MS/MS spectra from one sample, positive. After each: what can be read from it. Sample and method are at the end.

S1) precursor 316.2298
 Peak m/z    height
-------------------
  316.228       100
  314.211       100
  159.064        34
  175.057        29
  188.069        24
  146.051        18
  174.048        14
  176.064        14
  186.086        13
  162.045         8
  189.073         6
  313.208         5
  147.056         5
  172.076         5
Best ion formula, uncertain: C20H30NO2+. A better scan would help confirm this. Elutes at 5.2 min.

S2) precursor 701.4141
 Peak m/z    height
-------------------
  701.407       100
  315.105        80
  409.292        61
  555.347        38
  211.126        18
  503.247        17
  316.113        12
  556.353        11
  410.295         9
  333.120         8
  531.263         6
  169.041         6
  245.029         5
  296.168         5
Ion C34H62NaO13+, likely [M+Na]+ of C34H62O13; structure open. Class: Fatty Acyls. Estimated probability 0.92. Elutes at 5.4 min.
Structure candidates for C34H62O13 [M+Na]+, most likely first: CCCCCCCCCC(CC(=O)O)OC(=O)CC(CCCCCCC)OC1OC(C)C(O)C(O)C1OC1OC(C)C(O)C(O)C1O: 0.30; not listed: 0.70
Fragment ions: 701.407: C34H62NaO13+ (precursor); 555.347: C28H52NaO9+; 333.120: C14H21O9+

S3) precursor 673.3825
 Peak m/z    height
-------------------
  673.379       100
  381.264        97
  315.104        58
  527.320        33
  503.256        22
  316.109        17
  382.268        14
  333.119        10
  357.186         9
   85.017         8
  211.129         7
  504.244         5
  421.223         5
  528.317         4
[M+Na]+ of C32H58O13; a weak lead is Rha-Rha-C10-C10, CCCCCCCC(CC(=O)O)OC(=O)CC(CCCCCCC)OC1OC(C)C(O)C(O)C1OC1OC(C)C(O)C(O)C1O or something close to it. Class: Fatty Acyls. Estimated probability 0.64. Elutes at 5.0 min.
Structure candidates for C32H58O13 [M+Na]+, most likely first: Rha-Rha-C10-C10, CCCCCCCC(CC(=O)O)OC(=O)CC(CCCCCCC)OC1OC(C)C(O)C(O)C1OC1OC(C)C(O)C(O)C1O: 0.64; CCCCCCCC(CC(=O)O)OC(=O)CC(CCCCCCC)OC1OC(C)C(O)C(OC2OC(C)C(O)C(O)C2O)C1O: 0.06; CCCCCCCC(CC(=O)O)OC(=O)CC(CCCCCCC)OC1(OC2OC(C)C(O)C(O)C2O)COC(C)C(O)C1O: 0.05; CCCCCC(C)C(CC(=O)O)OC(=O)CC(OC1OC(C)C(O)C(O)C1OC1OC(C)C(O)C(O)C1O)C(C)CCCCC: 0.04; not listed: 0.21
Fragment ions: 673.379: C32H58NaO13+ (precursor); 527.320: C26H48NaO9+; 421.223: C21H34NaO7+; 211.129: C10H20NaO3+

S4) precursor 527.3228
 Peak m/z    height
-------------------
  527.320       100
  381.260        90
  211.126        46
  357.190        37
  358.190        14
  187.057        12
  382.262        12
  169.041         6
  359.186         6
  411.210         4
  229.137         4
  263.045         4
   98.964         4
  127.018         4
Likely Rha-C10-C10, CCCCCCCC(CC(=O)O)OC(=O)CC(CCCCCCC)OC1OC(C)C(O)C(O)C1O or a close isomer (C26H48O9, [M+Na]+). Class: Fatty Acyls. Estimated probability 0.77. Elutes at 5.1 min.
Structure candidates for C26H48O9 [M+Na]+, most likely first: Rha-C10-C10, CCCCCCCC(CC(=O)O)OC(=O)CC(CCCCCCC)OC1OC(C)C(O)C(O)C1O: 0.77; not listed: 0.23
Fragment ions: 527.320: C26H48NaO9+ (precursor); 381.260: C20H38NaO5+; 187.057: C6H12NaO5+

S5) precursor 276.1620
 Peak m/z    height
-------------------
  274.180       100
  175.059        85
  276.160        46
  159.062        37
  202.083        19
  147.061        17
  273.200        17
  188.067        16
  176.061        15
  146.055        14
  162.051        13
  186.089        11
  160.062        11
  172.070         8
Best ion formula, uncertain: C16H22NO3+. A better scan would help confirm this. Much of the strong signal is not assigned to this ion. Elutes at 4.1 min.

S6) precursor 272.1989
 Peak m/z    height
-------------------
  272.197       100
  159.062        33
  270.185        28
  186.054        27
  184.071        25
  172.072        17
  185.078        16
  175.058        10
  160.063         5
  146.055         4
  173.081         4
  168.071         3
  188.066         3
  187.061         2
Likely magnesium adduct ion: MgC13H27N3Na+. Estimated probability 0.73. Elutes at 4.6 min.

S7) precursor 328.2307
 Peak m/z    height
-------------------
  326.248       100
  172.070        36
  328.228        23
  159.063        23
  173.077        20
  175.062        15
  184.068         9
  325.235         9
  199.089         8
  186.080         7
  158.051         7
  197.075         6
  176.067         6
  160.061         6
Best ion formula, uncertain: C21H30NO2+. A better scan would help confirm this. Much of the strong signal is not assigned to this ion. Elutes at 5.1 min.

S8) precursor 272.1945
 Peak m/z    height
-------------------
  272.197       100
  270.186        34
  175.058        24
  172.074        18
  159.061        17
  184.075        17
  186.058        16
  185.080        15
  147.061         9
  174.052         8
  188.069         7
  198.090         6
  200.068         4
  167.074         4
Likely magnesium adduct ion: MgC13H27N3Na+. Estimated probability 0.73. Elutes at 4.7 min.

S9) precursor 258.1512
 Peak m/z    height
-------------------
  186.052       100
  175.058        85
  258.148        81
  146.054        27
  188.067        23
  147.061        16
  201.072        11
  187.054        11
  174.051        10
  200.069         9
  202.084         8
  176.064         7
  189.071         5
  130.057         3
Likely calcium adduct ion: CaC13H25NNa+. Estimated probability 0.64. Elutes at 4.3 min.

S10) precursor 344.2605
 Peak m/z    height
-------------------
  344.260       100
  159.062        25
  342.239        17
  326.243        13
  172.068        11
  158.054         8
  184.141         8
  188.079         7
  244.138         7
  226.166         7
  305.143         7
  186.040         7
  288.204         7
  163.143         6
The ion is C22H34NO2+. A better scan would help confirm this. Elutes at 5.7 min.

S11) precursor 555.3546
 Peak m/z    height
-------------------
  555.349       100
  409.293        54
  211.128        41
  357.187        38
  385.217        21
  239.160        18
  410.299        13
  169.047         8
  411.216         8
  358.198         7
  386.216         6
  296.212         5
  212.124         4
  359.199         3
[M+Na]+ of C28H52O9; a weak lead is CCCCCCCCCC(CC(=O)O)OC(=O)CC(CCCCCCC)OC1OC(C)C(O)C(O)C1O or something close to it. Class: Fatty Acyls. Estimated probability 0.51. Elutes at 5.8 min.
Structure candidates for C28H52O9 [M+Na]+, most likely first: CCCCCCCCCC(CC(=O)O)OC(=O)CC(CCCCCCC)OC1OC(C)C(O)C(O)C1O: 0.41; CCCCCCCCCC(CC(=O)OC(CCCCCCC)CC(=O)O)OC1OC(C)C(O)C(O)C1O: 0.14; not listed: 0.45
Fragment ions: 555.349: C28H52NaO9+ (precursor); 409.293: C22H42NaO5+; 385.217: C18H34NaO7+; 239.160: C12H24NaO3+; 169.047: C6H10NaO4+

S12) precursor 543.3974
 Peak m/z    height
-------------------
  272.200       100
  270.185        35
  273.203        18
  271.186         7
Best ion formula, uncertain: C36H51N2O2+. Estimated probability 0.82. Elutes at 4.5 min.
Fragment ions: 272.200: C18H26NO+; 270.185: C18H24NO+

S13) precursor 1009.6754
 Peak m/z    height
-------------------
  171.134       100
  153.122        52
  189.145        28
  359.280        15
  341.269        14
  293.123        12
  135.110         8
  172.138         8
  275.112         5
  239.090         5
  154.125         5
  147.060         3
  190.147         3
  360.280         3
The ion is C52H97O18+. This ion alone may not settle the call. Much of the strong signal is not assigned to this ion. Elutes at 5.3 min.

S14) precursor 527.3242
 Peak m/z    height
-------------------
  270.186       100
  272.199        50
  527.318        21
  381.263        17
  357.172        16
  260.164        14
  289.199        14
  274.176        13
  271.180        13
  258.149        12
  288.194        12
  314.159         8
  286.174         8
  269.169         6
Best ion formula, uncertain: C26H48NaO9+. A better scan would help confirm this. Estimated probability 0.72. Elutes at 4.3 min.
Fragment ions: 527.318: C26H48NaO9+ (precursor); 289.199: C15H29O5+

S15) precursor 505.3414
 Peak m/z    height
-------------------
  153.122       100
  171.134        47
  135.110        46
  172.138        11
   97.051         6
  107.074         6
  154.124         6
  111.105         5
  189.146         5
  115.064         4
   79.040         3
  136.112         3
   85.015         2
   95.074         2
Best ion formula, uncertain: C26H49O9+. A better scan would help confirm this. Much of the strong signal is not assigned to this ion. Elutes at 5.3 min.

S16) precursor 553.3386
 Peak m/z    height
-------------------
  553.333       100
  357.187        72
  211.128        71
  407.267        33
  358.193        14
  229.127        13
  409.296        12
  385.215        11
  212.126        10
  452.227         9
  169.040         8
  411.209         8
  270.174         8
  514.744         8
The ion is C28H50NaO9+. A better scan would help confirm this. Elutes at 5.5 min.

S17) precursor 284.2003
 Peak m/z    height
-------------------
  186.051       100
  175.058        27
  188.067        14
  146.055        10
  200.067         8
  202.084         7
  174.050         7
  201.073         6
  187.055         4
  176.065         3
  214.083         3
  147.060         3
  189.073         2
Best ion formula, uncertain: C19H26NO+. A better scan would help confirm this. Much of the strong signal is not assigned to this ion. Elutes at 4.9 min.

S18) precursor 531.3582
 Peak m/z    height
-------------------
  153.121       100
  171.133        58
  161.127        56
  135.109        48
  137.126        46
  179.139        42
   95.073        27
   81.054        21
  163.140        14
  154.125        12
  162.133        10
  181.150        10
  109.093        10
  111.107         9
Best ion formula, uncertain: C28H51O9+. A better scan would help confirm this. Much of the strong signal is not assigned to this ion. Elutes at 5.6 min.

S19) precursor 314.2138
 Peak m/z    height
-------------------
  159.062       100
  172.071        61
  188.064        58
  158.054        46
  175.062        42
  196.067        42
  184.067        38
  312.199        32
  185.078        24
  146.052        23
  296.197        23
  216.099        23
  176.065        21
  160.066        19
Best ion formula, uncertain: C20H28NO2+. A better scan would help confirm this. Much of the strong signal is not assigned to this ion. Elutes at 4.5 min.

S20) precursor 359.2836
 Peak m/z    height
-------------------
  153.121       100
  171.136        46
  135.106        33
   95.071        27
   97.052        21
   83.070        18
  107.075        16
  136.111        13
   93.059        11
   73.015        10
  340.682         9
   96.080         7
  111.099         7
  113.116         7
Best ion formula, uncertain: C20H39O5+. A better scan would help confirm this. Much of the strong signal is not assigned to this ion. Elutes at 5.3 min.

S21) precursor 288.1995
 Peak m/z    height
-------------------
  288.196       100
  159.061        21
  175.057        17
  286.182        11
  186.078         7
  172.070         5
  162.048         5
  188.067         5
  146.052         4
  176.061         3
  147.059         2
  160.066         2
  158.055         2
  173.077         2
Best ion formula, uncertain: C18H26NO2+. A better scan would help confirm this. Elutes at 4.5 min.

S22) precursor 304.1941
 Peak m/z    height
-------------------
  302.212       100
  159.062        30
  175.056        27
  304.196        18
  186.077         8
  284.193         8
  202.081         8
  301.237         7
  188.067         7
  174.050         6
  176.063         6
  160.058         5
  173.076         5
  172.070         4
Best ion formula, uncertain: C18H26NO3+. A better scan would help confirm this. Much of the strong signal is not assigned to this ion. Elutes at 4.9 min.

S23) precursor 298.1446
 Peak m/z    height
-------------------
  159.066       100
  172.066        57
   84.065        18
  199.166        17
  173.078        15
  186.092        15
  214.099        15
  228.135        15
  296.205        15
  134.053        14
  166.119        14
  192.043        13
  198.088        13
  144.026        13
Best ion formula, uncertain: C16H21NNaO3+. This ion alone may not settle the call. Elutes at 4.1 min.

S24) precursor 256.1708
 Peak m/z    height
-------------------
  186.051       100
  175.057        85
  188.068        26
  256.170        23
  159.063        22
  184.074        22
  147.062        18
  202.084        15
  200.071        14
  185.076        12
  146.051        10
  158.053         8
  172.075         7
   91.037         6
The ion is C17H22NO+. A better scan would help confirm this. Much of the strong signal is not assigned to this ion. Elutes at 4.2 min.

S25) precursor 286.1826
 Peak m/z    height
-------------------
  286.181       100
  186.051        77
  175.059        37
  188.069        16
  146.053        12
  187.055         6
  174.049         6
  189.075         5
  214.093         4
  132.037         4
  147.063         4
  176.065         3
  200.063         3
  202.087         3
Best ion formula, uncertain: C18H24NO2+. A better scan would help confirm this. Much of the strong signal is not assigned to this ion. Elutes at 5.1 min.

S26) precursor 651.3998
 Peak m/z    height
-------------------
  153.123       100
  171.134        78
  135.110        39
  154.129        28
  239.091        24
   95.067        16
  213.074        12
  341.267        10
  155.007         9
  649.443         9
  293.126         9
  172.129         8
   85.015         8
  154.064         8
Best ion formula, uncertain: C32H59O13+. A better scan would help confirm this. Much of the strong signal is not assigned to this ion. Elutes at 5.3 min.

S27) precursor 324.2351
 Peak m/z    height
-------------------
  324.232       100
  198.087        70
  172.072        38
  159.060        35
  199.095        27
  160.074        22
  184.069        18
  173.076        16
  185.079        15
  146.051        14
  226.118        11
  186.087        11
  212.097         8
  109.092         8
Best ion formula, uncertain: C22H30NO+. A better scan would help confirm this. Much of the strong signal is not assigned to this ion. Elutes at 5.1 min.

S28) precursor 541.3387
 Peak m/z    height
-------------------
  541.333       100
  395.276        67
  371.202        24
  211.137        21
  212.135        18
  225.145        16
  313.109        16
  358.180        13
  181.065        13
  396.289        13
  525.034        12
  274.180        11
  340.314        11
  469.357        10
Ion C27H50NaO9+, likely [M+Na]+ of C27H50O9; structure open. Class: Fatty Acyls. A better scan would help confirm this. Estimated probability 0.92. Elutes at 5.5 min.
Structure candidates for C27H50O9 [M+Na]+, most likely first: CCCCCCCCC(CC(=O)O)OC(=O)CC(CCCCCCC)OC1OC(C)C(O)C(O)C1O (in silico): 0.13; CCCCCCCC(CC(=O)OC)OC(=O)CC(CCCCCCC)OC1OC(C)C(O)C(O)C1O (in silico): 0.05; not listed: 0.82
Fragment ions: 541.333: C27H50NaO9+ (precursor); 395.276: C21H40NaO5+; 371.202: C17H32NaO7+; 225.145: C11H22NaO3+; 181.065: C13H9O+

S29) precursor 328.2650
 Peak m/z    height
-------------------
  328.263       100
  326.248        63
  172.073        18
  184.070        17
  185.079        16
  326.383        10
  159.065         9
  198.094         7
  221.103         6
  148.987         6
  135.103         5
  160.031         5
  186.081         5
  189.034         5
Best ion formula, uncertain: C22H34NO+. A better scan would help confirm this. Elutes at 5.6 min.

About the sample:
Sample origin: Pseudomonas aeruginosa
Instrument: microTOF LC
Preparation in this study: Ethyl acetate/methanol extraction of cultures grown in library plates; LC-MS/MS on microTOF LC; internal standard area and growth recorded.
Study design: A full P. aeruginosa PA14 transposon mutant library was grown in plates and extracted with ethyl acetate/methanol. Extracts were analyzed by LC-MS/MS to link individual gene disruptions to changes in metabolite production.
Strain: PA14
Genotype: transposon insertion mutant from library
Extract: ethyl acetate/methanol
Study: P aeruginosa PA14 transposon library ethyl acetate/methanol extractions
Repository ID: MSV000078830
